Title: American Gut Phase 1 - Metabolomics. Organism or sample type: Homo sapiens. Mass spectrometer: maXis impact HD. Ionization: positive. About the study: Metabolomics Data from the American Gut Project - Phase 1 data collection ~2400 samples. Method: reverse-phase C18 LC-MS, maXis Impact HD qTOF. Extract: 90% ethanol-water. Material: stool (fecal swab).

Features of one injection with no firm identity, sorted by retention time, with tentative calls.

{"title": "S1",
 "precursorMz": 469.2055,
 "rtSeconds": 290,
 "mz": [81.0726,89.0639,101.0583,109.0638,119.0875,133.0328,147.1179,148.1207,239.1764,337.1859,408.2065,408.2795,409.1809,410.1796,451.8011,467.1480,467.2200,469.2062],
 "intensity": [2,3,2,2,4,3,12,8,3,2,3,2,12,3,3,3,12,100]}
Ion formula C21H34NaO10+; adduct and structure open. This scan alone may not settle the call.

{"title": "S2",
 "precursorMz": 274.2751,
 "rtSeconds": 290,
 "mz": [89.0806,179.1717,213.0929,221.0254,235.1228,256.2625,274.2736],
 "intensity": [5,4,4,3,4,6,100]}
Ion formula C16H36NO2+; adduct and structure open. This scan alone may not settle the call.

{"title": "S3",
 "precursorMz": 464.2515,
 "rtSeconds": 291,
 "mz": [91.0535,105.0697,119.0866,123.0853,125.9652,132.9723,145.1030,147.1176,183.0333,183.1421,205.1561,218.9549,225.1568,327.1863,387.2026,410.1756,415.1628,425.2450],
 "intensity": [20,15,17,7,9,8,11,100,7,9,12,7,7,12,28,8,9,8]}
Ion formula probably C21H38NO10+. This scan alone may not settle the call.

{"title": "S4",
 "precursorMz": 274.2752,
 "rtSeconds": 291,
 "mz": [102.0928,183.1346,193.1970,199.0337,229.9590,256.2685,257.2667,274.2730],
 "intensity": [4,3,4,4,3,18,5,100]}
Ion formula probably C16H36NO2+. This scan alone may not settle the call.

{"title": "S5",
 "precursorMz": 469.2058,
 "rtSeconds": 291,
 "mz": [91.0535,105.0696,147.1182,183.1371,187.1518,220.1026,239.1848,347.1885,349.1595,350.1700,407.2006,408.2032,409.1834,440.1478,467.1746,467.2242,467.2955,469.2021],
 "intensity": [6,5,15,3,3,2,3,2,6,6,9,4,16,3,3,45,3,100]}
Ion formula probably C21H34NaO10+. This scan alone may not settle the call.

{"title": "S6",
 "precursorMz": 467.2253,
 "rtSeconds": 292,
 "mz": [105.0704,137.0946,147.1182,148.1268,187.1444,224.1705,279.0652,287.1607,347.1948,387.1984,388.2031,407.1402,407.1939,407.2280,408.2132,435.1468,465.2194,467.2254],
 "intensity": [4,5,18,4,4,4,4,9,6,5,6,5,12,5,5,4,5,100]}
Ion formula probably C22H36NaO9+. This scan alone may not settle the call.

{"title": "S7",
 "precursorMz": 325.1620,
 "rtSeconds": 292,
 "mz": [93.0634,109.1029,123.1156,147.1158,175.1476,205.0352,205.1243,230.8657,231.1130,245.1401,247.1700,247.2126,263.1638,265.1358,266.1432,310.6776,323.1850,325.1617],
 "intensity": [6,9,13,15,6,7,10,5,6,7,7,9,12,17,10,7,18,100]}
Ion formula probably C15H26NaO6+. This scan alone may not settle the call.

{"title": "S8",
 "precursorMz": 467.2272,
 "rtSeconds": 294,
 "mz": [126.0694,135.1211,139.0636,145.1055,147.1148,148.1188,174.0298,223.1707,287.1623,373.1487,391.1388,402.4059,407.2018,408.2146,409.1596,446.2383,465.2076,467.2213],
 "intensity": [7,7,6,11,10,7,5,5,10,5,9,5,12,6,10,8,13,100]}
Ion formula probably C22H36NaO9+. This scan alone may not settle the call.

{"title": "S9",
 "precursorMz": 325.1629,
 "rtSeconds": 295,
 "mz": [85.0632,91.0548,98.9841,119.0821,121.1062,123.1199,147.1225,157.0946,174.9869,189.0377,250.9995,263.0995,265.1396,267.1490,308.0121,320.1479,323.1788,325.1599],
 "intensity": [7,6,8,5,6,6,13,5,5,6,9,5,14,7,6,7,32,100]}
Ion formula probably C15H26NaO6+. This scan alone may not settle the call.

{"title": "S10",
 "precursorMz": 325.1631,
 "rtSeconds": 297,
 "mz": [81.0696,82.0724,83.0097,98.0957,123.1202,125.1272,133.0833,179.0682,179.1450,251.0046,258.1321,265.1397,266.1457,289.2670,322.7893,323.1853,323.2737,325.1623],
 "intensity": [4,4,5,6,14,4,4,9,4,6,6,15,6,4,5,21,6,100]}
Ion formula probably C15H26NaO6+. This scan alone may not settle the call.

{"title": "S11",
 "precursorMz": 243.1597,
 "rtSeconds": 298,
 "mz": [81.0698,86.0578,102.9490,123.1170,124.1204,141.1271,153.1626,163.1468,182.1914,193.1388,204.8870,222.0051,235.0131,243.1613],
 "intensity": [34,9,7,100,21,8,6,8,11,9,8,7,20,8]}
Likely formula C13H22O4 ([M+H]+, ion C13H23O4+). This scan alone may not settle the call. (p = 0.88).
Peak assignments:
  243.1613 C13H23O4+ precursor
  163.1468 C12H19+ (loss of CH4O4)
  153.1626 C11H21+ (loss of C2H2O4)
  141.1271 C9H17O+ (loss of C4H6O3)
  123.1170 C9H15+ (loss of C4H8O4)
  81.0698 C6H9+ (loss of C7H14O4)

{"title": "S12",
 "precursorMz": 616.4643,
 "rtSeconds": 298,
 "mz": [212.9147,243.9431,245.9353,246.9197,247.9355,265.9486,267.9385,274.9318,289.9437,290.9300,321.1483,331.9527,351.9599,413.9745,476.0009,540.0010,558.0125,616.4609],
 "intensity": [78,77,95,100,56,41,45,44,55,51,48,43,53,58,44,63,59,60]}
Ion formula probably C30H66NO11+. This scan alone may not settle the call. Much of the strong signal is not assigned to this ion.

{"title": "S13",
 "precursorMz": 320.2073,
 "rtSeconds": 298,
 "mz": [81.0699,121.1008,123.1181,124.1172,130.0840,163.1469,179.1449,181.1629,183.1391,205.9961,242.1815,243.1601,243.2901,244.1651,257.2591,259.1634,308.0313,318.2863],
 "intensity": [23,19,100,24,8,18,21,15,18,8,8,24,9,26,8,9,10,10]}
Ion formula probably C15H30NO6+. This ion alone may not settle the call.

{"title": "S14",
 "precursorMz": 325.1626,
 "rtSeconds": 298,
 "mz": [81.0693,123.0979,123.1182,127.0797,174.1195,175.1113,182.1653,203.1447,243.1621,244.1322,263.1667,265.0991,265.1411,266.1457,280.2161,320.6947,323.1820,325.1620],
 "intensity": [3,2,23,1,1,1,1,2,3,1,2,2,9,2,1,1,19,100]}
Ion formula probably C15H26NaO6+. This scan alone may not settle the call.

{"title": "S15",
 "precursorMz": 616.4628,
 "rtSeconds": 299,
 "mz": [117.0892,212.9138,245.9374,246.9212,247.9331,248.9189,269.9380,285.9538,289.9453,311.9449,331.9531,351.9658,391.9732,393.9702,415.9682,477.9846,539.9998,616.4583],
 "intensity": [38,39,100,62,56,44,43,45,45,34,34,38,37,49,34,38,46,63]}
Ion formula probably C30H66NO11+. This scan alone may not settle the call. Much of the strong signal is not assigned to this ion.
